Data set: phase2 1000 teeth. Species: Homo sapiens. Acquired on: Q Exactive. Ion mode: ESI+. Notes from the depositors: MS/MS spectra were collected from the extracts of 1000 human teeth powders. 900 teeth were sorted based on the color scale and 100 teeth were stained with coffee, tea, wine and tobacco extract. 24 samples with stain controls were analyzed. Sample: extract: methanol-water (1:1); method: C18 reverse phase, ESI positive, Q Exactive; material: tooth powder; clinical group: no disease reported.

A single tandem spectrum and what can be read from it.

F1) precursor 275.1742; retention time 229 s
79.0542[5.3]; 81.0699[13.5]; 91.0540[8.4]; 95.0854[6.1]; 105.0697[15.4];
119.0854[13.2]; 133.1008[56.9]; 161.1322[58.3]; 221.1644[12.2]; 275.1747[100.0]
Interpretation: Fragment formulas: 161.1322 C12H17+, 133.1008 C10H13+, 105.0697 C8H9+. Ion C16H23N2O2+, likely [M+H]+ of C16H22N2O2; structure open. Estimated probability 0.72.
Possible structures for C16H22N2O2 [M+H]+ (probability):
  CC1=C2C3OC(=O)C4(CCN=N4)C3CCC2(C)CCC1, p=18%
  C=C1CCCC2(C)CCC3C(OC(=O)C34CCN=N4)C12, p=8%
  CC1=CCCC2(C)CCC3C(OC(=O)C34CCN=N4)C12, p=5%
  something else, p=69%
